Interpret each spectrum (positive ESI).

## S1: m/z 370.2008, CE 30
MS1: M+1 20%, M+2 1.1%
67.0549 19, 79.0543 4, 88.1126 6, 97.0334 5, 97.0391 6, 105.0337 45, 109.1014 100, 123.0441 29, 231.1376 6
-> Tentatively [4-(benzoyloxymethyl)cyclohexyl]methyl benzoate, O=C(OCC1CCC(COC(=O)c2ccccc2)CC1)c1ccccc1 or a related isomer (C22H24O4, [M+NH4]+). Likely class: Benzene and substituted derivatives. (p = 0.51). tR 21.7 min.
Ranked candidates for C22H24O4 [M+NH4]+: [4-(benzoyloxymethyl)cyclohexyl]methyl benzoate, O=C(OCC1CCC(COC(=O)c2ccccc2)CC1)c1ccccc1 0.42; [3-(benzoyloxymethyl)cyclohexyl]methyl benzoate, O=C(OCC1CCCC(COC(=O)c2ccccc2)C1)c1ccccc1 0.05; O=C(OCC1CCCCC1COC(=O)c1ccccc1)c1ccccc1 (in silico) 0.04; other 0.49
Peak assignments: 67.0549: C5H7+; 79.0543: C6H7+; 105.0337: C7H5O+; 109.1014: C8H13+; 123.0441: C7H7O2+; 231.1376: C15H19O2+

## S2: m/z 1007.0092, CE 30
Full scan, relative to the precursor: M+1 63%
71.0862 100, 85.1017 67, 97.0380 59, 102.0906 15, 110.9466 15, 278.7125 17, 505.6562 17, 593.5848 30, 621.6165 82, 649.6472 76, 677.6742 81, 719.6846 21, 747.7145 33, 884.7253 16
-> Fragments with one fitting formula: 85.1017 C6H13+, 71.0862 C5H11+. tR 21.7 min.

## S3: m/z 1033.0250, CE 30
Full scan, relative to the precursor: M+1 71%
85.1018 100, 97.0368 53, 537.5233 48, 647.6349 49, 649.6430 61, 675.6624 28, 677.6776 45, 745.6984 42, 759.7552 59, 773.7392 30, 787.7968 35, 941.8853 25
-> Best ion formula, uncertain: C67H134NO5+. tR 21.7 min.

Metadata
Source: Mus musculus
Instrument: Thermo Q Exactive Plus Orbitrap
Method: positive ionization, reversed phase lipidomics
Strain: N2A Piezo1 knockout cell line
Time: 48 hours after transfection
Material: Neuro2A cells
Run details: chromatography: Reversed phase; Agilent InfinityLab Poroshell 120 EC-C18 (100 x 3mm,2.7um)
Data set: Analysis of lipid profiles of N2A-Pz1-KO cells expressing tdTOMATO-vector (mock), TMEM120A, or TMEM120B
